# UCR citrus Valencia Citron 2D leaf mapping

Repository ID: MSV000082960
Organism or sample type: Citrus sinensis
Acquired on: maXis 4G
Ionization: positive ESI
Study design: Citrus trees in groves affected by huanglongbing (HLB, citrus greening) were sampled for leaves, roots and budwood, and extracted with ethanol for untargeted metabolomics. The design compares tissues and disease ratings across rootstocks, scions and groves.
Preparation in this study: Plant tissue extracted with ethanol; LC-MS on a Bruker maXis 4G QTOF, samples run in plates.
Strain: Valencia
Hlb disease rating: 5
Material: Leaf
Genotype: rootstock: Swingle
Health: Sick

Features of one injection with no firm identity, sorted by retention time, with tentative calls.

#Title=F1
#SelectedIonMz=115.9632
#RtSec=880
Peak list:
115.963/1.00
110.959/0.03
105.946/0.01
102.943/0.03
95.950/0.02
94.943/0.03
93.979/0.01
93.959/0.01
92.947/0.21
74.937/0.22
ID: Reads as inorganic or metal-containing ion. Estimated probability 0.80.

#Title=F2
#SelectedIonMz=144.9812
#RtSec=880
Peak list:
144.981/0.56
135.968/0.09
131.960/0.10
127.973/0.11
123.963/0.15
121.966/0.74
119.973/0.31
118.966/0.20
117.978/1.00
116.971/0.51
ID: Reads as inorganic or metal-containing ion. Estimated probability 0.80.

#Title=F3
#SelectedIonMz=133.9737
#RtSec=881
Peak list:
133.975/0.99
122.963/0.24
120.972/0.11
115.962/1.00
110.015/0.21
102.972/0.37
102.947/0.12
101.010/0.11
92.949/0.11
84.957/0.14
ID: Reads as inorganic or metal-containing ion. Estimated probability 0.80.

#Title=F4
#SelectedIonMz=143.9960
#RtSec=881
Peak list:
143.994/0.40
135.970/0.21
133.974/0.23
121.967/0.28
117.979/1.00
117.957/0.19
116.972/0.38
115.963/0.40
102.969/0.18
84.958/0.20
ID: Reads as inorganic or metal-containing ion. Estimated probability 0.80.

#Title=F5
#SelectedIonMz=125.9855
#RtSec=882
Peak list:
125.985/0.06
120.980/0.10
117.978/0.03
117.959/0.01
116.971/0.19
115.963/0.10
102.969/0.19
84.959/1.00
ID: Reads as inorganic or metal-containing ion. Estimated probability 0.80.

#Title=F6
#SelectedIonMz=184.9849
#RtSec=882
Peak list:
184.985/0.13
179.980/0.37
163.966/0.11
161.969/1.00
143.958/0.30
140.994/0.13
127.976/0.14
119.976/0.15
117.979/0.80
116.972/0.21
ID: Reads as inorganic or metal-containing ion. Estimated probability 0.80.

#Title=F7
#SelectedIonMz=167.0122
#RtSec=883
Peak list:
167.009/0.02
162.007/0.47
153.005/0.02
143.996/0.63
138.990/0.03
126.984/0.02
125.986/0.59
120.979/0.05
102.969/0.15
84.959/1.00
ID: Reads as inorganic or metal-containing ion. Estimated probability 0.80.

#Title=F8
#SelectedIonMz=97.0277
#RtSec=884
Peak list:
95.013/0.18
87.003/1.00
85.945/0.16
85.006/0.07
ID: Tentative composition C5H5O2+. A better scan would help confirm this.

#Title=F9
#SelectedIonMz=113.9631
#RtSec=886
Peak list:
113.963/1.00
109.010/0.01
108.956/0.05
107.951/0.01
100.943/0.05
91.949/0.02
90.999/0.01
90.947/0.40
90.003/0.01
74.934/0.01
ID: Reads as inorganic or metal-containing ion. Estimated probability 0.80.

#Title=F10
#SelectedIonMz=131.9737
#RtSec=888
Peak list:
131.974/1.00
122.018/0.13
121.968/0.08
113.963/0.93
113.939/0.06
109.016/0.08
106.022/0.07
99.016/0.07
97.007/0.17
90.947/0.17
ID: Reads as inorganic or metal-containing ion. Estimated probability 0.80.

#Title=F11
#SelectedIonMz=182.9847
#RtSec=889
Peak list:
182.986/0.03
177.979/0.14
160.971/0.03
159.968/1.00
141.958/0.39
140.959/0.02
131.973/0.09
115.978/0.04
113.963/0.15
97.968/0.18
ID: Reads as inorganic or metal-containing ion. Estimated probability 0.80.

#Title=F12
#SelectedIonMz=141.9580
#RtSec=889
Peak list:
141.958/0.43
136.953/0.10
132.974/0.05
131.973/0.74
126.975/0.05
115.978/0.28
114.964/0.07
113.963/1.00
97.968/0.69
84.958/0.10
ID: Reads as inorganic or metal-containing ion. Estimated probability 0.80.

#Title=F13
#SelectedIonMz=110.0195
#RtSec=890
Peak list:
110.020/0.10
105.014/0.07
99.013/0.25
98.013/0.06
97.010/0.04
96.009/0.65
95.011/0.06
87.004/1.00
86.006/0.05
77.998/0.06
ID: Reads as magnesium adduct ion (MgC2H7O2Na+). Estimated probability 0.81.

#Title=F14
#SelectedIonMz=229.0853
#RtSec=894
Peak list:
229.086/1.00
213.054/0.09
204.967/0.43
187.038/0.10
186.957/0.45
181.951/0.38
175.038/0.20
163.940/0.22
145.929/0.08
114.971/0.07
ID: C14H13O3+; most likely C14H12O3 as [M+H]+. No structure assigned. Some main peaks are unassigned, so the spectrum may be mixed.

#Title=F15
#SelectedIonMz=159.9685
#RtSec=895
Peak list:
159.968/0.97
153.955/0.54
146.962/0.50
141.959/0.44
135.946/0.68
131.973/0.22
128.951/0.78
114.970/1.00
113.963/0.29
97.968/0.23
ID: Reads as inorganic or metal-containing ion. Estimated probability 0.80.

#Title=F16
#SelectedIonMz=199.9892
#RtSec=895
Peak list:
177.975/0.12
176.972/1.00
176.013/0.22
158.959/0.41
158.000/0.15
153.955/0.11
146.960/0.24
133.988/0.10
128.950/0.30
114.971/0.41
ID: Reads as inorganic or metal-containing ion. Estimated probability 0.80.

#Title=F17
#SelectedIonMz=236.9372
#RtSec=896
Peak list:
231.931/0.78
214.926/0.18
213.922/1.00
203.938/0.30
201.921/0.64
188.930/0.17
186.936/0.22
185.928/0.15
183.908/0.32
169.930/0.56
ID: Reads as inorganic or metal-containing ion. Estimated probability 0.80.

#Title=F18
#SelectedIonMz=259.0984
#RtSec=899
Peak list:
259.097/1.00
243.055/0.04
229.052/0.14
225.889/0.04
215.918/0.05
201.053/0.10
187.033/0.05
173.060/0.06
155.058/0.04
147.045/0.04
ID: Ion formula C15H15O4+; adduct and structure open. A better scan would help confirm this.

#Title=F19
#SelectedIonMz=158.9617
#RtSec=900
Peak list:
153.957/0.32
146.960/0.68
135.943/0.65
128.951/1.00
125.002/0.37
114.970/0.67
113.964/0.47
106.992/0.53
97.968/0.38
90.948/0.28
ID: Reads as inorganic or metal-containing ion. Estimated probability 0.80.

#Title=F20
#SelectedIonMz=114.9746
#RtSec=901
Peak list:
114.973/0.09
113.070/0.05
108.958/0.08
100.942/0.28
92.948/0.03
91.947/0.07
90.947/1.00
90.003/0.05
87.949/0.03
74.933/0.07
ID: Reads as inorganic or metal-containing ion. Estimated probability 0.80.
